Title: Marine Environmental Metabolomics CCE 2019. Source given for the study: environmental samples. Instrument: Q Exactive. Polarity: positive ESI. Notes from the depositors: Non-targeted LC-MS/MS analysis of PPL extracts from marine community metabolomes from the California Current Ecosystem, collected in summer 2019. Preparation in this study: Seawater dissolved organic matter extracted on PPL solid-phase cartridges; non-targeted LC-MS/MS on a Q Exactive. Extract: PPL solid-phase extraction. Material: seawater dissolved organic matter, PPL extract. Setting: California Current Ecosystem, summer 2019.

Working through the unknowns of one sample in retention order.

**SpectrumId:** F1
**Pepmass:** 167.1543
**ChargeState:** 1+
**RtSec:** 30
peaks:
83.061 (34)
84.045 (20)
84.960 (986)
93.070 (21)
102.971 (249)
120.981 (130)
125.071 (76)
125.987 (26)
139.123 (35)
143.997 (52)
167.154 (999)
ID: Ion formula probably C10H19N2+. The call may need more than this one scan. Much of the strong signal is not assigned to this ion.

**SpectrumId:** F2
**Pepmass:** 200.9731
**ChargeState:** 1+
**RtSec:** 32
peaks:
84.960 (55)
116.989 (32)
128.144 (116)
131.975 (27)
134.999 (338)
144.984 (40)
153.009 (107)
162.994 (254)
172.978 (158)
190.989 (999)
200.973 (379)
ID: Likely calcium adduct ion: CaC8H3NO3+.

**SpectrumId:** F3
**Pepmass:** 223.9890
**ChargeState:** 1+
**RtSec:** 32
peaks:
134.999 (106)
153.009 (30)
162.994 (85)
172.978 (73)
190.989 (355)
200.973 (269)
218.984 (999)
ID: Reads as metal adduct ion.

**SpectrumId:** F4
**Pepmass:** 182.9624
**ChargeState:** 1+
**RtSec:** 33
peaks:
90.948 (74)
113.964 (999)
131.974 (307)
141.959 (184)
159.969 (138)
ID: Reads as inorganic or metal-containing ion.

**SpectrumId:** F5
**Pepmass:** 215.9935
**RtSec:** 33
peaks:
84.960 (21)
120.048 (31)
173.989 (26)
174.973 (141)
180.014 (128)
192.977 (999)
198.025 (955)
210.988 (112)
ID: Reads as inorganic or metal-containing ion. This scan alone may not settle the call.

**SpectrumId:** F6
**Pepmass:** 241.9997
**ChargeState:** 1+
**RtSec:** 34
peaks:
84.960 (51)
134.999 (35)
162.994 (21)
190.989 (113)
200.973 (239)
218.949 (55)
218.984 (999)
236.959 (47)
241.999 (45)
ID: Reads as inorganic or metal-containing ion.

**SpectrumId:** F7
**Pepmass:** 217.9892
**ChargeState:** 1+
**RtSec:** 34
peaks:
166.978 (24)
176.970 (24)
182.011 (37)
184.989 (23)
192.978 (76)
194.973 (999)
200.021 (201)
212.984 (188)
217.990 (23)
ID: Reads as inorganic or metal-containing ion.

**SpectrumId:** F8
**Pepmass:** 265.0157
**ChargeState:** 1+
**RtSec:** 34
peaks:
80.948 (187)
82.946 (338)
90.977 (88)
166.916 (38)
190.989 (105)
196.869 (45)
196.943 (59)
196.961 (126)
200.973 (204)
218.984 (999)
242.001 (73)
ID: Reads as metal adduct ion.

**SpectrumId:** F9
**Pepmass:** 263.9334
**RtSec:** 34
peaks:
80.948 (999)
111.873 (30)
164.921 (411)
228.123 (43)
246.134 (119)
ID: Reads as inorganic or metal-containing ion.

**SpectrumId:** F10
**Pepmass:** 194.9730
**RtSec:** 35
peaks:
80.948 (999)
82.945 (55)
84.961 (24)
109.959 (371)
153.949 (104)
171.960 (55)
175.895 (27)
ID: Reads as inorganic or metal-containing ion.

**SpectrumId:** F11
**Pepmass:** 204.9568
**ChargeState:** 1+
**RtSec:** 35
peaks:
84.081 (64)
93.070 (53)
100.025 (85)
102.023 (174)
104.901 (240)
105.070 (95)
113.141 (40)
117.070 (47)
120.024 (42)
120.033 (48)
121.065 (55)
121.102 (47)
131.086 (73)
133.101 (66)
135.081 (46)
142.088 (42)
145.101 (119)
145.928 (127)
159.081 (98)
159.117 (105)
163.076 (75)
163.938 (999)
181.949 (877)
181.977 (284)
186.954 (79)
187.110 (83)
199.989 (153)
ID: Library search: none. No confident formula.

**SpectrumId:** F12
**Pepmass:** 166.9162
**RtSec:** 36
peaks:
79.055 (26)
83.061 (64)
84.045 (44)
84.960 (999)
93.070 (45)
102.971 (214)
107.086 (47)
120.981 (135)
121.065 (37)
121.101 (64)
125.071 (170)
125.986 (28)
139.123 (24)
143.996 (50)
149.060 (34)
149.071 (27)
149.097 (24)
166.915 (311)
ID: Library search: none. No confident formula.

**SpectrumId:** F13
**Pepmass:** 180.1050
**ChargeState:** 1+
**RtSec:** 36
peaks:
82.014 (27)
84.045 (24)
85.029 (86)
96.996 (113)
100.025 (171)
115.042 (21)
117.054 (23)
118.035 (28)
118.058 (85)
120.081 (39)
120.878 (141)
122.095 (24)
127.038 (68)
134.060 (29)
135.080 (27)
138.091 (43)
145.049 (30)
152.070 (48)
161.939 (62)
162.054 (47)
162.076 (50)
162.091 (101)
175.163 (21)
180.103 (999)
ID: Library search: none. No confident formula.

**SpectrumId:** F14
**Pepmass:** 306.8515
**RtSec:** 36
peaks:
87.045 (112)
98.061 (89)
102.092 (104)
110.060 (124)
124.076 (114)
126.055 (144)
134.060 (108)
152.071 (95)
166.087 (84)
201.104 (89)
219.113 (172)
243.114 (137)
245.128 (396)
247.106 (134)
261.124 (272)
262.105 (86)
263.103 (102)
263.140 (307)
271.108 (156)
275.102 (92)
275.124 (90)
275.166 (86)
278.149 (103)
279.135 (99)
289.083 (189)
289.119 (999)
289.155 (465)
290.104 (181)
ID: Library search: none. No confident formula. Low-mass fragments fit 102.092 C5H12NO+, 98.061 C5H8NO+, 87.045 C4H7O2+.

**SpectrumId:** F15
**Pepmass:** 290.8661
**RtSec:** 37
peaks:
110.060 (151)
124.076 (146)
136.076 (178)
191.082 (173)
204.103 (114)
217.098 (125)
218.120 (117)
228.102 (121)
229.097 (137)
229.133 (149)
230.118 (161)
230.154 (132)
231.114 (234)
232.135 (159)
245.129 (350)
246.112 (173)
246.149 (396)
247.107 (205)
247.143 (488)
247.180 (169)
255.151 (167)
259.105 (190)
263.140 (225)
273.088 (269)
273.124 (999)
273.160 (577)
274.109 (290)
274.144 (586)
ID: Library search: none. No confident formula.

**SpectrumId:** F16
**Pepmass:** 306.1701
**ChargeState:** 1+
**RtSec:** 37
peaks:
87.045 (7) C4H7O2+
94.066 (6) C6H8N+
98.060 (7) C5H8NO+
111.081 (6) C7H11O+
116.071 (6) C5H10NO2+
121.029 (6) C7H5O2+
130.086 (16) C6H12NO2+
160.112 (7) C11H14N+
176.106 (6)
206.117 (12) C12H16NO2+
228.103 (6) C14H14NO2+ loss of C3H10O2
232.133 (7)
242.119 (7) C15H16NO2+ loss of C2H8O2
244.136 (6)
246.114 (6) C14H16NO3+ loss of C3H8O
246.148 (8)
260.125 (9)
260.166 (8) C16H22NO2+ loss of CH2O2
261.125 (6)
262.148 (7)
262.179 (9)
270.150 (7) C17H20NO2+ loss of 2 H2O
274.127 (9)
288.126 (22)
288.161 (20) C17H22NO3+ loss of H2O
289.119 (12)
289.156 (13)
306.171 (999) C17H24NO4+ (precursor)
ID: Ion formula probably C17H24NO4+.

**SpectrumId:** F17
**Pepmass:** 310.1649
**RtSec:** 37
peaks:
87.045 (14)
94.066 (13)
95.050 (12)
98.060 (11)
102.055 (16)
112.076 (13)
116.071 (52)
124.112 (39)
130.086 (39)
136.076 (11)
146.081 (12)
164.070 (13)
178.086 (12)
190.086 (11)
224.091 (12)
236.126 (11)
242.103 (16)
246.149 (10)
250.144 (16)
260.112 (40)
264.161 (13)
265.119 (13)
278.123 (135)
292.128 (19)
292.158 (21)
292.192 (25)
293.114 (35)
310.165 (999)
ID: The ion is C16H24NO5+. This scan alone may not settle the call.

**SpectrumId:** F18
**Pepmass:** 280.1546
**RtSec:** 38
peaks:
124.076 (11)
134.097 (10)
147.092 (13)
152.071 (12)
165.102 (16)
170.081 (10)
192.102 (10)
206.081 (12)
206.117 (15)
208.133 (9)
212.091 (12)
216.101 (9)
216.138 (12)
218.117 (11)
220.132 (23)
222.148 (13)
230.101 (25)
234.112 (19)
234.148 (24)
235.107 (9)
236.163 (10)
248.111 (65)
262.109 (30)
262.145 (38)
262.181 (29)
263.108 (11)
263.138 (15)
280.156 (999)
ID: Ion formula probably C15H22NO4+. This scan alone may not settle the call.

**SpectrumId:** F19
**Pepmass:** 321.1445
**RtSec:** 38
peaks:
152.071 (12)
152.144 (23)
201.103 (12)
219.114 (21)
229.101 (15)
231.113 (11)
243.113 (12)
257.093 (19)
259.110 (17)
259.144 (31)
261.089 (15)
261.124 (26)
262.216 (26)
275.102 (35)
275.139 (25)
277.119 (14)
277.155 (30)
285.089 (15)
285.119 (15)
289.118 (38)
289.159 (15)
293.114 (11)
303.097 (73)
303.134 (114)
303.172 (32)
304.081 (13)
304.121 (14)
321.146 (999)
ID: The ion is C16H21N2O5+.
